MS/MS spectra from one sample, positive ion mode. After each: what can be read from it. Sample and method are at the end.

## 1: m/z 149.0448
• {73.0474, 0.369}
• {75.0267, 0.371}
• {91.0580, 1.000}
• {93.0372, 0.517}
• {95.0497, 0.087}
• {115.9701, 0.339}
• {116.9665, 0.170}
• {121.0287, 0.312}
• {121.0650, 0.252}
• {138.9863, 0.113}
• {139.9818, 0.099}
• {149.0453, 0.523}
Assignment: Low-mass fragments fit 95.0497 C6H7O+. Formula: undetermined. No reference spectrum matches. Eluted at 73 s.

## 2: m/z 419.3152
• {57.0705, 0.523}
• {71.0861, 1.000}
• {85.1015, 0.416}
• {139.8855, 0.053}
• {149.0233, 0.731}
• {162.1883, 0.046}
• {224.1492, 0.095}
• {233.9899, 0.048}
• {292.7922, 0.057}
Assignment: C26H43O4+; most likely C26H42O4 as [M+H]+. No structure assigned. Class: Benzene and substituted derivatives. (p = 0.97). Eluted at 78 s.
Chance of each structure for C26H42O4 [M+H]+: Diisononyl phthalate, CC(C)CCCCCCOC(=O)c1ccccc1C(=O)OCCCCCCC(C)C 0.30 | Bis(3,5,5-trimethylhexyl) phthalate, CC(CCOC(=O)c1ccccc1C(=O)OCCC(C)CC(C)(C)C)CC(C)(C)C 0.05 | bis(2,4-dimethylheptyl) benzene-1,2-dicarboxylate, CCCC(C)CC(C)COC(=O)c1ccccc1C(=O)OCC(C)CC(C)CCC 0.03 | other 0.62

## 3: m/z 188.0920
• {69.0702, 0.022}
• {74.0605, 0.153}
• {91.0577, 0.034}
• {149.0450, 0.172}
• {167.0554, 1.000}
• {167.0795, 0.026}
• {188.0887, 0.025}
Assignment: Reads as siloxane background ion. (p = 0.95). Eluted at 76 s.

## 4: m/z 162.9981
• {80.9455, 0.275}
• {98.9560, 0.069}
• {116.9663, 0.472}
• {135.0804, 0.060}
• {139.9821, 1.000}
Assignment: Reads as inorganic or metal-containing ion. (p = 0.80). Eluted at 77 s.

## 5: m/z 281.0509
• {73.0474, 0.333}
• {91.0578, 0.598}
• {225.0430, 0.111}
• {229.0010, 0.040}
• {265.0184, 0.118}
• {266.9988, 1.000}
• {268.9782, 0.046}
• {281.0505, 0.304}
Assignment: Reads as siloxane background ion. (p = 0.95). Eluted at 73 s.

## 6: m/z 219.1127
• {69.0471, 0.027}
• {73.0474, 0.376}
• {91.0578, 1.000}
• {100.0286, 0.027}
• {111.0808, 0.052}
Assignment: Composition C12H15N2O2+; not identified further. A better scan would help confirm this. Some main peaks are unassigned, so the spectrum may be mixed. Eluted at 74 s.

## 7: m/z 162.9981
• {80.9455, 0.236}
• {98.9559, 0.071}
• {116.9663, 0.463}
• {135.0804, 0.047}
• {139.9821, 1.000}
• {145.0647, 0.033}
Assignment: Reads as inorganic or metal-containing ion. (p = 0.80). Eluted at 71 s.

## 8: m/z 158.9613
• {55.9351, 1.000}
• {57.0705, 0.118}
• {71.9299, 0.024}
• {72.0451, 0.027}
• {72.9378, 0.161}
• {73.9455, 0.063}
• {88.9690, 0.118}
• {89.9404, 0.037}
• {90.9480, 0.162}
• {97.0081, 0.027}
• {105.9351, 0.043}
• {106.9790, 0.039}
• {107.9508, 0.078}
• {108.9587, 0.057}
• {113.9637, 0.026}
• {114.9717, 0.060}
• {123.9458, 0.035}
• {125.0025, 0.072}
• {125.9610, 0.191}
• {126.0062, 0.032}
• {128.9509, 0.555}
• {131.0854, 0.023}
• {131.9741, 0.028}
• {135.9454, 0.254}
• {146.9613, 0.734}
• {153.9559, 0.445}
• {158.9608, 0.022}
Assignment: Reads as inorganic or metal-containing ion. (p = 0.80). Eluted at 69 s.

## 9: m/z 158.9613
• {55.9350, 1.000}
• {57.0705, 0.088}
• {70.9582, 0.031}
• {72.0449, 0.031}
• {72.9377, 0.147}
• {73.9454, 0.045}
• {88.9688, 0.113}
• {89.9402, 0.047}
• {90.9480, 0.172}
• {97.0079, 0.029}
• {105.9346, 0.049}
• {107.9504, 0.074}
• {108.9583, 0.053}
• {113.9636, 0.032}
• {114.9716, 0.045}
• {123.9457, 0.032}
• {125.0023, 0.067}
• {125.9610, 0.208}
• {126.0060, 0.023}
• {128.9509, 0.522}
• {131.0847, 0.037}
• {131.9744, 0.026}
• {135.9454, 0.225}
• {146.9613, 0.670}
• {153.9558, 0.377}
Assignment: Reads as inorganic or metal-containing ion. (p = 0.80). Eluted at 75 s.

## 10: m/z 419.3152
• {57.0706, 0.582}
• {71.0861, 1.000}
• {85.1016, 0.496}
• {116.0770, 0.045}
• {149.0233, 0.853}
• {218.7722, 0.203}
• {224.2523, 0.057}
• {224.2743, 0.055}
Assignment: C26H43O4+; most likely C26H42O4 as [M+H]+. No structure assigned. Class: Benzene and substituted derivatives. (p = 0.97). Eluted at 72 s.
Chance of each structure for C26H42O4 [M+H]+: Diisononyl phthalate, CC(C)CCCCCCOC(=O)c1ccccc1C(=O)OCCCCCCC(C)C 0.30 | Bis(3,5,5-trimethylhexyl) phthalate, CC(CCOC(=O)c1ccccc1C(=O)OCCC(C)CC(C)(C)C)CC(C)(C)C 0.05 | bis(2,4-dimethylheptyl) benzene-1,2-dicarboxylate, CCCC(C)CC(C)COC(=O)c1ccccc1C(=O)OCC(C)CC(C)CCC 0.03 | other 0.62

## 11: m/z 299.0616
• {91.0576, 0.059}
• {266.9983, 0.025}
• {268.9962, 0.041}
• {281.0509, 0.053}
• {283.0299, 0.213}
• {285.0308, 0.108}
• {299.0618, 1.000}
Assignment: Reads as metal adduct ion. (p = 0.52). Eluted at 73 s.

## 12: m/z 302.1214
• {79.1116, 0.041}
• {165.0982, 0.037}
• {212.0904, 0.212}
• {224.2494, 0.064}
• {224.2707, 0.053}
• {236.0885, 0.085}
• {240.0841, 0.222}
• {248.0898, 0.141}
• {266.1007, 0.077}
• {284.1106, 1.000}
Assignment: Losses from the precursor: H2O to 284.1106, 3 H2O to 248.0898. Candidate ion formulas, none certain: C11H21NNaO7+ (77% of fragment height); C17H20NO2S+ (47% of fragment height). The first would be C11H21NO7 as [M+Na]+. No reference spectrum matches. Eluted at 75 s.

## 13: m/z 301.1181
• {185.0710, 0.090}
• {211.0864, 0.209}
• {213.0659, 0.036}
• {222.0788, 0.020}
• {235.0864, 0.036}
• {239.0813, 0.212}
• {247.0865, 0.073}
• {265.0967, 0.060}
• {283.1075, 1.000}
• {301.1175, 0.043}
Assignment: Losses from the precursor: H2O to 283.1075. [M+H]+ of C16H16N2O4; best candidate, uncertain: 3,4,5-trihydroxy-1-(9H-pyrido[3,4-b]indol-1-yl)pentan-1-one, O=C(CC(O)C(O)CO)c1nccc2c1[nH]c1ccccc12. Class: Harmala alkaloids. (p = 0.64). Eluted at 70 s.
Chance of each structure for C16H16N2O4 [M+H]+: 3,4,5-trihydroxy-1-(9H-pyrido[3,4-b]indol-1-yl)pentan-1-one, O=C(CC(O)C(O)CO)c1nccc2c1[nH]c1ccccc12 0.64 | 3,4,5-trihydroxy-2-(9H-pyrido[3,4-b]indol-1-yl)pentanal, O=CC(c1nccc2c1[nH]c1ccccc12)C(O)C(O)CO 0.03 | other 0.33

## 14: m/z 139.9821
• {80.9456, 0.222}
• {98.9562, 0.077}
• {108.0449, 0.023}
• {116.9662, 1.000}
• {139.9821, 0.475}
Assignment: Reads as inorganic or metal-containing ion. (p = 0.80). Eluted at 78 s.

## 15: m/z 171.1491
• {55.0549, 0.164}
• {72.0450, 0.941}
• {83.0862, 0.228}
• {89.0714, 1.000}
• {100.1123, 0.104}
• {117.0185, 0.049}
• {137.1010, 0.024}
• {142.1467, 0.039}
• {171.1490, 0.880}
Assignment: C9H19N2O+; most likely C9H18N2O as [M+H]+. No structure assigned. (p = 0.89). Eluted at 71 s.
Chance of each structure for C9H18N2O [M+H]+: 3-Cyclohexyl-1,1-dimethylurea, CN(C)C(=O)NC1CCCCC1 0.28 | other 0.72

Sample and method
Organisms in the study include: Botrytis cinerea, Bacillus subtilis
Instrument: Q Exactive HF
Study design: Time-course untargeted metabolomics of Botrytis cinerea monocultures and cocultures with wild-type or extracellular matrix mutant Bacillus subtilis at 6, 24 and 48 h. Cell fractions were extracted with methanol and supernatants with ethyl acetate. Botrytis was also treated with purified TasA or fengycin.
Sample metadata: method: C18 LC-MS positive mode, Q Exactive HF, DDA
Project: Botrytis-Bacillus - Interaction
Keywords: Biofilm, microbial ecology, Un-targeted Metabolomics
